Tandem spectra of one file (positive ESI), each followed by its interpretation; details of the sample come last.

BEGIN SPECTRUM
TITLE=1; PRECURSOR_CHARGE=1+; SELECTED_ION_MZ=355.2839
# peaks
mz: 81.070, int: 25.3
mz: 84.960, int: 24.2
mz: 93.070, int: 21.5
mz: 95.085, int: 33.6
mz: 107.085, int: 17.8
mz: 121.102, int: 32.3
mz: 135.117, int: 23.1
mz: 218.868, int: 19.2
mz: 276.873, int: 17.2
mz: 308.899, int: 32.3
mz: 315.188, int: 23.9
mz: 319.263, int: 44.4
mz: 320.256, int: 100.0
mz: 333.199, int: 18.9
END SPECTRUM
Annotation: Tentative composition C21H39O4+. This ion alone may not settle the call. Eluted at 6.4 min.

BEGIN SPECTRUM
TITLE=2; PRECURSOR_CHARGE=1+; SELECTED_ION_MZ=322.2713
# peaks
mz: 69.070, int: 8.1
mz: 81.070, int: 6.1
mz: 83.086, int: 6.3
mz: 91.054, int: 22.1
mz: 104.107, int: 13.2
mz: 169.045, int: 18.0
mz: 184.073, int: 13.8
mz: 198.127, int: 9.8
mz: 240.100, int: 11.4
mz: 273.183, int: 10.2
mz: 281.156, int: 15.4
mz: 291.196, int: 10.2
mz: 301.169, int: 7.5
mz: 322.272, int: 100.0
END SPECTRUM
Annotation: By mass alone: 104.107 C5H14NO+, 91.054 C7H7+, 83.086 C6H11+, 81.070 C6H9+, 69.070 C5H9+. Commonly read as 104.107 (choline), 91.054 (benzyl or tropylium), though other structures fit. No confident formula. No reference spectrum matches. Eluted at 6.4 min.

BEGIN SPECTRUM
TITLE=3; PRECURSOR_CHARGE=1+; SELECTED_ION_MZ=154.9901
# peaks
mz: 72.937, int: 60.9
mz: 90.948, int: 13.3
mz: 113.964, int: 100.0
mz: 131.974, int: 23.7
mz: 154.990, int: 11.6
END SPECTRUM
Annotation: Reads as inorganic or metal-containing ion. Eluted at 6.4 min.

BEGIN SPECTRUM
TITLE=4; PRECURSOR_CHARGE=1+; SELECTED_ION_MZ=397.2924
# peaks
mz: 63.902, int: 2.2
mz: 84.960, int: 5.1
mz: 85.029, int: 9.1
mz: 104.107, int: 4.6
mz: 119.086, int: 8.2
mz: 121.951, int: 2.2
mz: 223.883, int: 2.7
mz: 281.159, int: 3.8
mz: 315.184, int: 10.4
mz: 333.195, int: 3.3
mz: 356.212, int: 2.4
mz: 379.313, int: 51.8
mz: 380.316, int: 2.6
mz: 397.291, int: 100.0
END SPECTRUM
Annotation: By mass alone: 119.086 C9H11+, 104.107 C5H14NO+, 85.029 C4H5O2+. No confident formula. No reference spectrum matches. Eluted at 6.4 min.

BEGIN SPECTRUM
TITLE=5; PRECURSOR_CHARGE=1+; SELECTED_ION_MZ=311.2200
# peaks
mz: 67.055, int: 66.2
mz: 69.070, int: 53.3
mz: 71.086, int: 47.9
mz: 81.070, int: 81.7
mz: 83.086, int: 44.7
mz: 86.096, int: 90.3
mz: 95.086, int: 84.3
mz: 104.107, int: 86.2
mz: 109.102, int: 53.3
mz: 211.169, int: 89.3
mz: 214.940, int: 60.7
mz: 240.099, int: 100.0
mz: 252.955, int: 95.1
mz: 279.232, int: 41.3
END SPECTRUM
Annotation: By mass alone: 109.102 C8H13+, 104.107 C5H14NO+, 95.086 C7H11+, 86.096 C5H12N+, 83.086 C6H11+, 81.070 C6H9+, 71.086 C5H11+, 69.070 C5H9+, 67.055 C5H7+. Commonly read as 104.107 (choline), though other structures fit. No confident formula. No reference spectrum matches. Eluted at 6.4 min.

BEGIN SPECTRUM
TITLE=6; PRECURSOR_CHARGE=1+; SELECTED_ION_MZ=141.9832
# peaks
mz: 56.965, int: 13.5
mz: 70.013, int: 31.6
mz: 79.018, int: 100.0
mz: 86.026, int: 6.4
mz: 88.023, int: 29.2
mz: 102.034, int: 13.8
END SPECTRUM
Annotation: By mass alone: 79.018 C5H3O+. No confident formula. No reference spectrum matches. Eluted at 6.4 min.

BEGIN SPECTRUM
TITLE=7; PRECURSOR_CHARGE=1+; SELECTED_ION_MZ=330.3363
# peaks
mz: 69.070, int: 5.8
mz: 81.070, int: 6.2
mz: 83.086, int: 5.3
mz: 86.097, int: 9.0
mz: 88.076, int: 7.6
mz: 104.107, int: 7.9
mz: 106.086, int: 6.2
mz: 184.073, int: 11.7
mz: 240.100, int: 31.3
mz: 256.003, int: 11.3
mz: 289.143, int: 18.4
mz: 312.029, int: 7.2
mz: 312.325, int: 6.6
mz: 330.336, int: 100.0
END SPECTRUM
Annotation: Losses from the precursor: H2O to 312.325. By mass alone: 106.086 C4H12NO2+, 104.107 C5H14NO+, 88.076 C4H10NO+, 86.097 C5H12N+, 83.086 C6H11+, 81.070 C6H9+, 69.070 C5H9+. Commonly read as 104.107 (choline), though other structures fit. No confident formula. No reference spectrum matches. Eluted at 6.4 min.

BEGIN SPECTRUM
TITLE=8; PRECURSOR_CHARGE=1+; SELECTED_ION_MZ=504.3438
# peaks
mz: 69.070, int: 4.2 (C5H9+)
mz: 71.073, int: 10.4
mz: 81.070, int: 5.8 (C6H9+)
mz: 86.097, int: 95.8 (C5H12N+)
mz: 95.085, int: 4.6 (C7H11+)
mz: 104.107, int: 18.5 (C5H14NO+)
mz: 125.000, int: 22.1
mz: 163.015, int: 26.3
mz: 181.026, int: 4.9
mz: 184.073, int: 9.2
mz: 445.269, int: 19.6 (C21H43NaO6P+)
mz: 467.298, int: 49.3
mz: 468.302, int: 20.4
mz: 504.345, int: 100.0 (C24H52NNaO6P+ precursor)
END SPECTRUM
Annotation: Probably LPC O-16:0, C24H52NO6P, as [M+Na]+. This ion alone may not settle the call. Eluted at 6.4 min.

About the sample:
Source: Mus musculus
MS platform: Q Exactive
Preparation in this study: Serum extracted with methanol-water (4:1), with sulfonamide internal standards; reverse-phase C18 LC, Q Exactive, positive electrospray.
Extract: methanol-water (4:1)
Strain: C57BL/6N
Material: serum
Method: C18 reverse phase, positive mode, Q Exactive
Treatment: sleep deprivation
Dataset: ONR Primary - plasma
Keywords: sleep, GNPS, plasma, metabolomics
